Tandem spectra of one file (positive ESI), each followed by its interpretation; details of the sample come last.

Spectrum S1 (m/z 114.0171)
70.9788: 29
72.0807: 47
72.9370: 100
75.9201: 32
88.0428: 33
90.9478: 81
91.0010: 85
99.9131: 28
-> Reads as inorganic or metal-containing ion. A better scan would help confirm this. The spectrum may be mixed. RT = 1425 s Collision energy 30.

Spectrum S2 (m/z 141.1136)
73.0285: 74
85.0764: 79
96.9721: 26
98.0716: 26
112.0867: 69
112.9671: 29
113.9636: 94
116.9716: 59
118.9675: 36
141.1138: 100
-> Composition C6H13N4+; not identified further. Much of the strong signal is not assigned to this ion. The spectrum may be mixed. RT = 1425 s Collision energy 30.

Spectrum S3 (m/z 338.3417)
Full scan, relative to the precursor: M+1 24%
57.0702: 15 "C4H9+"
69.0700: 17 "C5H9+"
71.0855: 9 "C5H11+"
81.0705: 10 "C6H9+"
83.0861: 17 "C6H11+"
95.0858: 10 "C7H11+"
97.1014: 16 "C7H13+"
303.3047: 15 "C22H39+ (H2O + NH3 lost)"
321.3152: 27 "C22H41O+ (NH3 lost)"
338.3416: 100 "C22H44NO+ precursor"
-> Ion C22H44NO+, likely [M+H]+ of C22H43NO; structure open. Class: Fatty Acyls. RT = 1426 s Collision energy 30.

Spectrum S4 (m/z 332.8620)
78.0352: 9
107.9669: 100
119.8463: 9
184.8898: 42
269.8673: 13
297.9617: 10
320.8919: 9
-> Reads as inorganic or metal-containing ion. RT = 1426 s Collision energy 30.

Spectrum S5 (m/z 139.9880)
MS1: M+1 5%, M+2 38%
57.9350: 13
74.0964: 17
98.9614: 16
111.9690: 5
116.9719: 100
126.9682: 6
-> Reads as inorganic or metal-containing ion. A better scan would help confirm this. RT = 1427 s Collision energy 30.

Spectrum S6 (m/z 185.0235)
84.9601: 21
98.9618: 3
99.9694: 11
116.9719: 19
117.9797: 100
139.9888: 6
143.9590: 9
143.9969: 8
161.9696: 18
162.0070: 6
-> Reads as inorganic or metal-containing ion. The spectrum may be mixed. RT = 1427 s Collision energy 30.

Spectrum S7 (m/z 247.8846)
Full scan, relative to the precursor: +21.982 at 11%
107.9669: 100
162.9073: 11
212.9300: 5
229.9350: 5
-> Reads as inorganic or metal-containing ion. RT = 1427 s Collision energy 30.

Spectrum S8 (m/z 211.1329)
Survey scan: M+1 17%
67.0540: 6 "C5H7+"
71.0493: 5 "C4H7O+"
91.0997: 5
95.0857: 8 "C7H11+"
107.8833: 5
111.0442: 6 "C6H7O2+"
123.0806: 39 "C8H11O+ (C4H8O2 lost)"
151.1113: 8 "C10H15O+ (C2H4O2 lost)"
153.0910: 37 "C9H13O2+ (C3H6O lost)"
211.1331: 100 "C12H19O3+ precursor"
-> Ion C12H19O3+, likely [M+H]+ of C12H18O3; structure open. RT = 1427 s Collision energy 30.

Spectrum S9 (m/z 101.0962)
55.0546: 93 "C4H7+ (C2H6O lost)"
56.9650: 41
57.0701: 17 "C4H9+ (C2H4O lost)"
59.0495: 65 "C3H7O+ (C3H6 lost)"
59.9305: 19
70.0125: 31
72.0807: 27
83.0862: 100 "C6H11+ (H2O lost)"
89.0023: 34
101.0960: 22 "C6H13O+ precursor"
-> Ion C6H13O+, likely [M+H]+ of C6H12O; structure open. The spectrum may be mixed. RT = 1428 s Collision energy 30.
Possible structures for C6H12O [M+H]+ (probability): Methyl isobutyl ketone, CC(=O)CC(C)C 0.34; 3-Hexen-1-ol, CCC=CCCO 0.03; Ethyl isopropyl ketone, CCC(=O)C(C)C 0.03; not listed 0.60

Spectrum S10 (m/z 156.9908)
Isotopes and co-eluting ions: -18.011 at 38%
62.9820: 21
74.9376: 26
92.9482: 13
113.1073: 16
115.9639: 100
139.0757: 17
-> Reads as inorganic or metal-containing ion. RT = 1428 s Collision energy 30.

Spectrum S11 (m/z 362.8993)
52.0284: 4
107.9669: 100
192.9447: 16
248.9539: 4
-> Reads as inorganic or metal-containing ion. RT = 1428 s Collision energy 30.

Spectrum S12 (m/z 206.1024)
53.0691: 8
73.0284: 100 "C3H5O2+"
88.0763: 16 "C4H10NO+"
116.0523: 9
116.0699: 9 "C5H10NO2+ (C3H6O3 lost)"
118.9488: 12
160.0971: 77 "C7H14NO3+ (CH2O2 lost)"
182.9527: 14
206.1023: 77 "C8H16NO5+ precursor"
-> Ion C8H16NO5+, likely [M+H]+ of C8H15NO5; structure open. Class: Carboxylic acids and derivatives. RT = 1428 s Collision energy 30.
Possible structures for C8H15NO5 [M+H]+ (probability): O=COCCN(CCO)CCOC=O (in silico) 0.12; not listed 0.88

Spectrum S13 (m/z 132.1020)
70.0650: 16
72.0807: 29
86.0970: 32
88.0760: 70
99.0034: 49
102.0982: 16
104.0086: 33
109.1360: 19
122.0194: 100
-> Composition C6H14NO2+; not identified further. Much of the strong signal is not assigned to this ion. The spectrum may be mixed. RT = 1428 s Collision energy 30.

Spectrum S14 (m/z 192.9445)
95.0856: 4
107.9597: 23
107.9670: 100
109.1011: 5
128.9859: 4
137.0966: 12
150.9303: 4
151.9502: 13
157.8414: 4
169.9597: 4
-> Reads as inorganic or metal-containing ion. A better scan would help confirm this. RT = 1429 s Collision energy 30.

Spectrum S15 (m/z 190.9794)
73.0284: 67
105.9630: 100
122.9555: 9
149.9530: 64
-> Reads as inorganic or metal-containing ion. RT = 1429 s Collision energy 30.

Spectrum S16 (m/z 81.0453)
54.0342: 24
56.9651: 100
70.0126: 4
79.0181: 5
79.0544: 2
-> Fragments with one fitting formula: 54.0342 C3H4N+. The spectrum may be mixed. RT = 1429 s Collision energy 30.

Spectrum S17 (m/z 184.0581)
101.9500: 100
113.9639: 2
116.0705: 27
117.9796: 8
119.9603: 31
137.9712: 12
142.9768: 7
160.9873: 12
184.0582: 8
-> Reads as inorganic or metal-containing ion. The spectrum may be mixed. RT = 1430 s Collision energy 30.

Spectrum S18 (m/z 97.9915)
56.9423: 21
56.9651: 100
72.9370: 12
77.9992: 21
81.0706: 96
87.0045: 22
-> Reads as inorganic or metal-containing ion. A better scan would help confirm this. The spectrum may be mixed. RT = 1430 s Collision energy 30.

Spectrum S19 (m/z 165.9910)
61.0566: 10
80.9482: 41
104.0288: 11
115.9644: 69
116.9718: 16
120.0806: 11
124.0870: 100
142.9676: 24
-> Reads as inorganic or metal-containing ion. RT = 1430 s Collision energy 30.

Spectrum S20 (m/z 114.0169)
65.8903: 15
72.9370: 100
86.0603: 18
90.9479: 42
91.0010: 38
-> Reads as inorganic or metal-containing ion. The spectrum may be mixed. RT = 1430 s Collision energy 30.

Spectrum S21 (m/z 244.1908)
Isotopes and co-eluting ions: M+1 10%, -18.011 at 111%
65.0953: 17
72.9292: 16
83.0861: 23 "C6H11+"
90.9770: 20
107.9670: 100
163.1476: 20 "C12H19+ (CH7NO3 lost)"
180.1752: 20 "C12H22N+ (CH2O2 + H2O lost)"
226.1800: 97 "C13H24NO2+ (H2O lost)"
-> Ion C13H26NO3+, likely [M+H]+ of C13H25NO3; structure open. RT = 1430 s Collision energy 30.
Possible structures for C13H25NO3 [M+H]+ (probability): N-Undecanoylglycine, CCCCCCCCCCC(=O)NCC(=O)O 0.04; 12-formamidododecanoic acid, O=CNCCCCCCCCCCCC(=O)O 0.04; 13-amino-13-oxotridecanoic acid, NC(=O)CCCCCCCCCCCC(=O)O (in silico) 0.04; not listed 0.88

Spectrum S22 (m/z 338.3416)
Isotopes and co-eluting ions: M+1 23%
57.0702: 15 "C4H9+"
69.0700: 16 "C5H9+"
71.0856: 11 "C5H11+"
81.0704: 10 "C6H9+"
83.0861: 18 "C6H11+"
95.0858: 9 "C7H11+"
97.1014: 17 "C7H13+"
303.3046: 15 "C22H39+ (H2O + NH3 lost)"
321.3151: 28 "C22H41O+ (NH3 lost)"
338.3416: 100 "C22H44NO+ precursor"
-> Ion C22H44NO+, likely [M+H]+ of C22H43NO; structure open. Class: Fatty Acyls. RT = 1431 s Collision energy 30.

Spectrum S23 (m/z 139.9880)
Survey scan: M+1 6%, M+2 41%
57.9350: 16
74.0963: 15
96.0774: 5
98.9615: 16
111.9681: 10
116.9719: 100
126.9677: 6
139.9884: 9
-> Reads as inorganic or metal-containing ion. A better scan would help confirm this. RT = 1432 s Collision energy 30.

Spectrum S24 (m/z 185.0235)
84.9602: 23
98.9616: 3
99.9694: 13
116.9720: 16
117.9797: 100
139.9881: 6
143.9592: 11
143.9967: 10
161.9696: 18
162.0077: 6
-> Reads as inorganic or metal-containing ion. The spectrum may be mixed. RT = 1432 s Collision energy 30.

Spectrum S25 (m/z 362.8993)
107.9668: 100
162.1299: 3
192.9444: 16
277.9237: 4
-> Reads as salt cluster ion (N4O12Na5+). RT = 1433 s Collision energy 30.

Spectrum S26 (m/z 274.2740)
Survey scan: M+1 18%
75.0246: 2
88.0758: 4 "C4H10NO+"
101.0278: 2
106.0860: 3 "C4H12NO2+"
112.1245: 2
115.1133: 2
250.9008: 2
256.2637: 4 "C16H34NO+ (H2O lost)"
274.2741: 100 "C16H36NO2+ precursor"
-> [M+H]+ of C16H35NO2; a weak lead is Lauryldiethanolamine, CCCCCCCCCCCCN(CCO)CCO or something close to it. RT = 1433 s Collision energy 30.
Possible structures (probability): Lauryldiethanolamine, CCCCCCCCCCCCN(CCO)CCO as [M+H]+ 0.61; Palmitic acid, CCCCCCCCCCCCCCCC(=O)O as [M+NH4]+ 0.16; not listed 0.23

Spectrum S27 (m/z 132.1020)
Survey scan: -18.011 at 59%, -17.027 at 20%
70.0651: 17 "C4H8N+ (C2H6O2 lost)"
72.0809: 29 "C4H10N+ (C2H4O2 lost)"
73.0289: 15 "C3H5O2+ (C3H9N lost)"
86.0971: 15 "C5H12N+ (CH2O2 lost)"
88.0762: 55 "C4H10NO+ (C2H4O lost)"
99.0038: 39
114.0912: 15 "C6H12NO+ (H2O lost)"
115.0756: 16 "C6H11O2+ (NH3 lost)"
122.0194: 100
132.1029: 15 "C6H14NO2+ precursor"
-> Composition C6H14NO2+; not identified further. RT = 1433 s Collision energy 30.

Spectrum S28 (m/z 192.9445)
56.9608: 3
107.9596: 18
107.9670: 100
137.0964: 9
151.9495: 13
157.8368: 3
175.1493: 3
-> Reads as inorganic or metal-containing ion. A better scan would help confirm this. RT = 1433 s Collision energy 30.

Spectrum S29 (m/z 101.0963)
55.0545: 86 "C4H7+ (C2H6O lost)"
56.9650: 34
57.0702: 17 "C4H9+ (C2H4O lost)"
59.0495: 70 "C3H7O+ (C3H6 lost)"
59.9304: 31
70.0127: 18
72.0808: 28
83.0860: 100 "C6H11+ (H2O lost)"
89.0025: 41
101.0963: 19 "C6H13O+ precursor"
-> Ion C6H13O+, likely [M+H]+ of C6H12O; structure open. The spectrum may be mixed. RT = 1434 s Collision energy 30.
Possible structures for C6H12O [M+H]+ (probability): Methyl isobutyl ketone, CC(=O)CC(C)C 0.34; 3-Hexen-1-ol, CCC=CCCO 0.03; Ethyl isopropyl ketone, CCC(=O)C(C)C 0.03; not listed 0.60

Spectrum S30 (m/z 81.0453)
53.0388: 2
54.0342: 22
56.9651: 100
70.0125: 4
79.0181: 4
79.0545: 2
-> Fragments with one fitting formula: 54.0342 C3H4N+. The spectrum may be mixed. RT = 1434 s Collision energy 30.

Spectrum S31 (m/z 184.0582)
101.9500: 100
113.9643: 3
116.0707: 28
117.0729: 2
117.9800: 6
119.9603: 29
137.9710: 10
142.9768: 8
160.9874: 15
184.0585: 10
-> Reads as inorganic or metal-containing ion. The spectrum may be mixed. RT = 1435 s Collision energy 30.

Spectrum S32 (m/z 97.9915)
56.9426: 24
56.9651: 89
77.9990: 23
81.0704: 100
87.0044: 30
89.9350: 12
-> Reads as inorganic or metal-containing ion. A better scan would help confirm this. The spectrum may be mixed. RT = 1435 s Collision energy 30.

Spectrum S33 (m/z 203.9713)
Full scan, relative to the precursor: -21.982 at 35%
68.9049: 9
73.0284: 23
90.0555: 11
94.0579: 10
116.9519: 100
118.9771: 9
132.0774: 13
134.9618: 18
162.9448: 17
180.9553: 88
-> Reads as inorganic or metal-containing ion. RT = 1436 s Collision energy 30.

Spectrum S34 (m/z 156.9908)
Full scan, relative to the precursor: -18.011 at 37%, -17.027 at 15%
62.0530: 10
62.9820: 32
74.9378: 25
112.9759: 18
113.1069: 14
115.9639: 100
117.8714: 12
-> Reads as inorganic or metal-containing ion. RT = 1436 s Collision energy 30.

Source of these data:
Instrument: Thermo Q Exactive Orbitrap
Preparation in this study: Intestinal contents lysed in acetonitrile/methanol/ammonium bicarbonate, proteins precipitated with methanol, dried and reconstituted; RPLC positive mode on Hypersil Gold C18, Q Exactive HF Orbitrap, 30 min gradient.
Run type: pooled QC
Sample: material: Feces; chromatography: Reversed phase; Thermo Hypersil GOLD aQ (100 x 2.1mm,1.9um)
Title: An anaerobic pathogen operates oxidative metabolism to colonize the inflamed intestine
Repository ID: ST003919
